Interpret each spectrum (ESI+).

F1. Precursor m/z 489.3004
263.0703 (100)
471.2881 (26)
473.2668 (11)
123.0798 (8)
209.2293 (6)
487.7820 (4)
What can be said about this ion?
Neutral losses: H2O to 471.2881. Ranked ion formulas (unconfirmed): C32H41O4+ (score 0.84, explains 57%). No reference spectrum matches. tR 4.6 min.

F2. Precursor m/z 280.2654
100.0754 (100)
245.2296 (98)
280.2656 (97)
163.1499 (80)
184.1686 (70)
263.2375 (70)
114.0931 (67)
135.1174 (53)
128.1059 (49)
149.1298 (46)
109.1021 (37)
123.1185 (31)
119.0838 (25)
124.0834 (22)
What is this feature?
Neutral losses: NH3 to 263.2375. Fragments with one fitting formula: 135.1174 C10H15+, 109.1021 C8H13+. Formula: undetermined. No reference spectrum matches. tR 5.0 min.

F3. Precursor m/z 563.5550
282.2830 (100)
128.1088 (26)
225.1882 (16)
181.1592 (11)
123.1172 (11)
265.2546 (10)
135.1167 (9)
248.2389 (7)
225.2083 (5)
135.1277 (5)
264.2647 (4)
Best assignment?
The ion is C36H71N2O2+. This scan alone may not settle the call. Some main peaks are unassigned, so the spectrum may be mixed. tR 5.3 min.

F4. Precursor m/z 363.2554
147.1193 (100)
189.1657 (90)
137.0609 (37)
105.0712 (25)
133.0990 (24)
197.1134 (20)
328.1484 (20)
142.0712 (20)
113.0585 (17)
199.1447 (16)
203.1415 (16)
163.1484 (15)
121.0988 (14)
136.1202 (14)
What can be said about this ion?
The ion is C22H35O4+. This scan alone may not settle the call. Some main peaks are unassigned, so the spectrum may be mixed. tR 3.6 min.

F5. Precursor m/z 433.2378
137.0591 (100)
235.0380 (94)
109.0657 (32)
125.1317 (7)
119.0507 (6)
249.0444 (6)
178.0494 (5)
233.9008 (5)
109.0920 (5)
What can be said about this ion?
Fragments with one fitting formula: 125.1317 C9H17+, 109.0657 C7H9O+. Formula: undetermined. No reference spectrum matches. tR 3.9 min.

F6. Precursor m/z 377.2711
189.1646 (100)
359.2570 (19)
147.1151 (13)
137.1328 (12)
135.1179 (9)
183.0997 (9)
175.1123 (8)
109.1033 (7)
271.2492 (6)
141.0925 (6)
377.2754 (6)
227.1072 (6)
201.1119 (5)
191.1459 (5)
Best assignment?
Neutral losses: H2O to 359.2570. Ion formula probably C23H37O4+. tR 3.8 min.

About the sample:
Sample origin: Salinispora mooreana
Acquired on: 6520 Quadrupole Time-of-Flight LC/MS
Extract: ethyl acetate
Setting: isolation site: Red sea
Medium: A1 medium
Time: day 7
Strain: CNY_646
Data set: Salinispora chemotyping project
Repository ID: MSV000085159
